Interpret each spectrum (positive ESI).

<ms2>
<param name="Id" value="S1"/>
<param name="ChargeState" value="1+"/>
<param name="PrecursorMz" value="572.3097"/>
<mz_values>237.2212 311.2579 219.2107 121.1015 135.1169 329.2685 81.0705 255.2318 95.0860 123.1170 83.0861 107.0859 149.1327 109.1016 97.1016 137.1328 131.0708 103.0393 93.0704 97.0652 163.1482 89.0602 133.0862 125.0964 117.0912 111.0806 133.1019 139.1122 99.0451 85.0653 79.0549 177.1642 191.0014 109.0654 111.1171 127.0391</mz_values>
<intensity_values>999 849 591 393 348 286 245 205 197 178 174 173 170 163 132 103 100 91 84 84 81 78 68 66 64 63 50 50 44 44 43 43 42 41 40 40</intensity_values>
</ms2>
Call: Likely the lipid SQMG 16:1 (C25H46O11S, [M+NH4]+). Observed at 598 s.

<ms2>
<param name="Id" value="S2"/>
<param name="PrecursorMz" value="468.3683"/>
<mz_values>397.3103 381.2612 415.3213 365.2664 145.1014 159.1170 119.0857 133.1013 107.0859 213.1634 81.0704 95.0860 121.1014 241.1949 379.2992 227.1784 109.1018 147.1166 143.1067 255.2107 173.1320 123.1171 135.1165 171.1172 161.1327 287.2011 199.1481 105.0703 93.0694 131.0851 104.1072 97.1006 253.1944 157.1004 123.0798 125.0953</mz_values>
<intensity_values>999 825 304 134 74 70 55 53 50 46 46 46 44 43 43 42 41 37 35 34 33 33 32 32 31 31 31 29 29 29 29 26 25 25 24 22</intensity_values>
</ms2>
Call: [M+NH4]+ of C27H46O5; a weak lead is trihydroxycholestanoic acid, CC(CCCC(C)C1CCC2C3C(O)CC4CC(O)CCC4(C)C3CC(O)C12C)C(=O)O or something close to it. Likely class: Steroids and steroid derivatives. Observed at 600 s.

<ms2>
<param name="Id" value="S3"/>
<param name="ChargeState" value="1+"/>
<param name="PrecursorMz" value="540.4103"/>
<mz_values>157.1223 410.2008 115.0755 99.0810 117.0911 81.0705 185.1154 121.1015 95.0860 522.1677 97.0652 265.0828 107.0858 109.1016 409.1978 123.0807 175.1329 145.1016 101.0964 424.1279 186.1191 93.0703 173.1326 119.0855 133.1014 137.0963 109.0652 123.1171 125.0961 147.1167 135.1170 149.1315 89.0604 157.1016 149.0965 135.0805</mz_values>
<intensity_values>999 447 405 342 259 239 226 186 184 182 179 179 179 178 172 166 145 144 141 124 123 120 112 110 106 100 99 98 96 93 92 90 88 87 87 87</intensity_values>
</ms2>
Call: Ion C27H58NO9+, likely [M+NH4]+ of C27H54O9; structure open. Observed at 602 s.
Ranked candidates for C27H54O9 [M+NH4]+: C=CCOCC(C)OCC(C)OCC(C)OCC(C)OCC(C)OCC(C)OCC(C)OCC(C)O (in silico) 0.12 | C=CCOC(C)COC(C)COC(C)COC(C)COC(C)COC(C)COC(C)COC(C)CO (in silico) 0.03 | something else 0.85

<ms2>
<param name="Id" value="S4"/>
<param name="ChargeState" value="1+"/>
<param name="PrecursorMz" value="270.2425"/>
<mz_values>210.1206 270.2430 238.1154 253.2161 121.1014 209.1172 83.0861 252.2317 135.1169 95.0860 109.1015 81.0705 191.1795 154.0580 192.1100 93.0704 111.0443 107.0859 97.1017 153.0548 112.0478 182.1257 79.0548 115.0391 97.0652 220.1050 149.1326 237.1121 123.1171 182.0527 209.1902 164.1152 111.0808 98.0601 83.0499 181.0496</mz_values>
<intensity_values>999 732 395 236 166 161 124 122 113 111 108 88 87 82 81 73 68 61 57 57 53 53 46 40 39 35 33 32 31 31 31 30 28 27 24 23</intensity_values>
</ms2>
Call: Precursor loses NH3 to 253.2161, H2O to 252.2317. Composition C16H32NO2+; not identified further. Observed at 604 s.

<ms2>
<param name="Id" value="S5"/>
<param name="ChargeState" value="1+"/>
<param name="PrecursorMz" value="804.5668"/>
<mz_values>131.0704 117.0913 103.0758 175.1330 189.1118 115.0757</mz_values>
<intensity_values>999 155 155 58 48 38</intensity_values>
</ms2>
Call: Ion C39H82NO15+, likely [M+NH4]+ of C39H78O15; structure open. Observed at 605 s.
Ranked candidates for C39H78O15 [M+NH4]+: CC(O)COC(C)COC(C)COC(C)COC(C)COC(C)COC(C)COC(C)COC(C)COC(C)COC(C)COC(C)COC(C)C(=O)O (in silico) 0.07 | CC(O)COC(C)COC(C)COC(C)COC(C)COC(C)COC(C)COC(C)COC(C)COC(C)COC(C)COC(C)COCCC(=O)O 0.06 | something else 0.87

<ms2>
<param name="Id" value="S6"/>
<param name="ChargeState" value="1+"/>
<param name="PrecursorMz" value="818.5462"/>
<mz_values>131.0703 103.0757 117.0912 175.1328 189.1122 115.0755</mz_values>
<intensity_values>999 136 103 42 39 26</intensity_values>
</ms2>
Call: Fragment formulas: 131.0703 C6H11O3+, 117.0912 C6H13O2+, 103.0757 C5H11O2+. Tentative composition C39H80NO16+. Observed at 610 s.

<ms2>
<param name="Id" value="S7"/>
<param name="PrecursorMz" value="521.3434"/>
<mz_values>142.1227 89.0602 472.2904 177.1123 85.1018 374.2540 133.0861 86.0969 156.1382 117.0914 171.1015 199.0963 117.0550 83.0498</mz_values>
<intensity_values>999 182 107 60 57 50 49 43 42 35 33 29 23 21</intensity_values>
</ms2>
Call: Small ions: 142.1227 C8H16NO+, 89.0602 C4H9O2+, 85.1018 C6H13+. Tentative formulas, best first: C25H49N2O9+ (97% of fragment height). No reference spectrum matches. Observed at 613 s.

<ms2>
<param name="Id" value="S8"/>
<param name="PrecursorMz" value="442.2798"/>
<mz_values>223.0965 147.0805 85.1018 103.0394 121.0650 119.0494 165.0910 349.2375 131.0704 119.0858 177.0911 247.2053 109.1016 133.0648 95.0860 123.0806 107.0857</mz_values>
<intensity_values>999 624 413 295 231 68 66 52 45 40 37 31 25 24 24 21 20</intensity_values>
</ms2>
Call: Tentative formulas, best first: C23H40NO7+ (100% of fragment height). Under C23H40NO7+: fragments: 223.0965 C12H15O4+, 147.0805 C10H11O+, 121.0650 C8H9O+, 119.0494 C8H7O+, 103.0394 C4H7O3+, 85.1018 C6H13+. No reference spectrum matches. Observed at 613 s.

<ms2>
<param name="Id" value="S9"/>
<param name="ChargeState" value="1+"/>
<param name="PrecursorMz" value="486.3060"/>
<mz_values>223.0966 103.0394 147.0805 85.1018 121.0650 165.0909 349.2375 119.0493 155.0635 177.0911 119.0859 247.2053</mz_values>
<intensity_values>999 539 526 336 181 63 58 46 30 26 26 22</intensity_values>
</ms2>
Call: Small ions: 121.0650 C8H9O+, 103.0394 C4H7O3+, 85.1018 C6H13+. Tentative formulas, best first: C25H44NO8+ (95% of fragment height). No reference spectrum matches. Observed at 615 s.

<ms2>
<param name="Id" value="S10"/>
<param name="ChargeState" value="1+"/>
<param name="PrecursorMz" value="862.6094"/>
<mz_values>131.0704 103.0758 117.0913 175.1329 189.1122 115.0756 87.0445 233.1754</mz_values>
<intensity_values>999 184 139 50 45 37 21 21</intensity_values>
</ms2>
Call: Tentative composition C42H88NO16+. Observed at 615 s.
Ranked candidates for C42H84O16 [M+NH4]+: CC(O)COC(C)COC(C)COC(C)COC(C)COC(C)COC(C)COC(C)COC(C)COC(C)COC(C)COC(C)COC(C)COC(C)C(=O)O (in silico) 0.08 | CC(O)COC(C)COC(C)COC(C)COC(C)COC(C)COC(C)COC(C)COC(C)COC(C)COC(C)COC(C)COC(C)COCCC(=O)O 0.05 | something else 0.87

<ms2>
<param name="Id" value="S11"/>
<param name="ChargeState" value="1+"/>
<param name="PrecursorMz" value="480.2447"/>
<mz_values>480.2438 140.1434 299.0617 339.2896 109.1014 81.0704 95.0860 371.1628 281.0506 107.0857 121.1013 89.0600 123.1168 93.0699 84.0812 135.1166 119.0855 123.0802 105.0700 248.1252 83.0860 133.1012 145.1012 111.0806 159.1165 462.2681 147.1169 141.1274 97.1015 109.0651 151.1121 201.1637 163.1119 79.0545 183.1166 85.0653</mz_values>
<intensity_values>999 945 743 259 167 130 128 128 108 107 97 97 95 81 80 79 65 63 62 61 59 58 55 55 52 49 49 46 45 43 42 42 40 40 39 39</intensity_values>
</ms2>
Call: Small ions: 140.1434 C9H18N+, 109.1014 C8H13+, 107.0857 C8H11+, 95.0860 C7H11+, 81.0704 C6H9+. Formula: undetermined. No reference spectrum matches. Observed at 616 s.

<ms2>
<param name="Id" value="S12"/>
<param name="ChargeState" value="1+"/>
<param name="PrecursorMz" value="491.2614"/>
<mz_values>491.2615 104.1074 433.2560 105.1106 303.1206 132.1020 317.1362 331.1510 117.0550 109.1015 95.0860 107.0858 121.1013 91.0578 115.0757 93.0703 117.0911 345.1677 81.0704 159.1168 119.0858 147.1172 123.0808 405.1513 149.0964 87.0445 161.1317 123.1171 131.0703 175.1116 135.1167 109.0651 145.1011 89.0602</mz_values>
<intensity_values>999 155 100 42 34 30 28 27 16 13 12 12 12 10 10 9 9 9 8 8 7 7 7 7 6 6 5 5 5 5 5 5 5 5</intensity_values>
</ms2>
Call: Small ions: 132.1020 C6H14NO2+, 117.0550 C5H9O3+, 109.1015 C8H13+, 104.1074 C5H14NO+, 95.0860 C7H11+. Formula: undetermined. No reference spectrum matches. Observed at 616 s.

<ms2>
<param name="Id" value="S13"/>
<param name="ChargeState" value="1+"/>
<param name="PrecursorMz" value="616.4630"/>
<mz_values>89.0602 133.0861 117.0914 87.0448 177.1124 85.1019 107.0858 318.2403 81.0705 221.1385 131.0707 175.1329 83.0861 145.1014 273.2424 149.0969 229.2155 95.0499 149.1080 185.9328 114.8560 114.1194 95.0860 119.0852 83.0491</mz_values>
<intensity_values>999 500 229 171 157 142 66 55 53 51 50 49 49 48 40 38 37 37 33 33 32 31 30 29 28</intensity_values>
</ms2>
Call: Fragment formulas: 133.0861 C6H13O3+, 89.0602 C4H9O2+. [M+NH4]+ of C30H62O11; a weak lead is CCCCCCCCCCOCCOCCOCCOCCOCCOCCOCCOCCOCCOCCO or something close to it. Likely class: Organooxygen compounds. Observed at 618 s.
Ranked candidates for C30H62O11 [M+NH4]+: CCCCCCCCCCOCCOCCOCCOCCOCCOCCOCCOCCOCCOCCO 0.59 | something else 0.41

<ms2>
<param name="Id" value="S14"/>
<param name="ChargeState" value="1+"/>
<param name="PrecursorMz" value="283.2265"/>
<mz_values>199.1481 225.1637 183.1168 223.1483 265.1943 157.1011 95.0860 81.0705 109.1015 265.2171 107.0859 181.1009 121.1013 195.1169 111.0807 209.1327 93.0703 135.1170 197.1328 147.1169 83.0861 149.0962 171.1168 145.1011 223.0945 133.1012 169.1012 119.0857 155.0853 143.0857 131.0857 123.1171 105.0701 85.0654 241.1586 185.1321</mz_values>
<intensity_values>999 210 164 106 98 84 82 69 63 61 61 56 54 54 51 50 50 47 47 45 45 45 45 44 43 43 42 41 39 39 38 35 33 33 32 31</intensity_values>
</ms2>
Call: Fragment formulas: 265.2171 C17H29O2+, 199.1481 C15H19+, 109.1015 C8H13+, 107.0859 C8H11+, 95.0860 C7H11+, 81.0705 C6H9+. Tentative composition C17H31O3+. Observed at 618 s.

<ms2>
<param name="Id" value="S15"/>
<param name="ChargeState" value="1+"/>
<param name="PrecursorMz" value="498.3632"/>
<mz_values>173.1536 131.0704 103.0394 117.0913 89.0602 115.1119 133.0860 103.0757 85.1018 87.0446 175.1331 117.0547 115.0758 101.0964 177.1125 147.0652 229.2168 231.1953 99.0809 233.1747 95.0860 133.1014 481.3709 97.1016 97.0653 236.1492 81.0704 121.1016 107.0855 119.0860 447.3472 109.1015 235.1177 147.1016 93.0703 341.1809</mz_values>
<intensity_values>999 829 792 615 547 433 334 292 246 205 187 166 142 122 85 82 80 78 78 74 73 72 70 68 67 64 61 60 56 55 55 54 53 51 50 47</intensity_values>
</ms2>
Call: [M+NH4]+ of C24H48O9; a weak lead is CCCCCCCCCCOCCOCCOCCOCCOCCOCCOCC(=O)O or something close to it. Observed at 619 s.
Ranked candidates for C24H48O9 [M+NH4]+: CCCCCCCCCCOCCOCCOCCOCCOCCOCCOCC(=O)O 0.61 | something else 0.39

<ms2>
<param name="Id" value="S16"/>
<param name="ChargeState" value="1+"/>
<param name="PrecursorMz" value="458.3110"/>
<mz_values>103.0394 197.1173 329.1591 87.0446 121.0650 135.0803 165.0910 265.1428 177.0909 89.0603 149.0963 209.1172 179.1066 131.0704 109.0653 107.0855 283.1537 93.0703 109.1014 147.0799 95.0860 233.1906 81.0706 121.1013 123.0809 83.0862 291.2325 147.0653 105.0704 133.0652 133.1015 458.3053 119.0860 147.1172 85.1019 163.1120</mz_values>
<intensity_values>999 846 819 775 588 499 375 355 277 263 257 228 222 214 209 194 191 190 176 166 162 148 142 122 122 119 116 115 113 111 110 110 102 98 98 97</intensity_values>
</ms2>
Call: Main product ions: 329.1591 C16H25O7+, 197.1173 C11H17O3+, 103.0394 C4H7O3+. Ion C24H44NO7+, likely [M+NH4]+ of C24H40O7; structure open. Observed at 623 s.
Ranked candidates for C24H40O7 [M+NH4]+: CC(C)(C)CC(C)(C)c1ccc(OCCOCCOCCOCCOCC(=O)O)cc1 (in silico) 0.12 | CCCCCC(C)(C)c1ccc(OCCOCCOCCOCCOCC(=O)O)cc1 0.10 | something else 0.78

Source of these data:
Source given for the study: environmental samples
MS platform: Q Exactive
Preparation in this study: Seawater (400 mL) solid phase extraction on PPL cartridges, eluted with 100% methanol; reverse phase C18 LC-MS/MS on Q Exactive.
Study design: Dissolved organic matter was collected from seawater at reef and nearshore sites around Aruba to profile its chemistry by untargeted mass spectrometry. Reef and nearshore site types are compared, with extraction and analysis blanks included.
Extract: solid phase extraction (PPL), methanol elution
Method: C18 reverse phase, Q Exactive
Depth (m): 11
Setting: nearshore
Material: seawater dissolved organic matter
Title: DOM samples from Aruba 2019
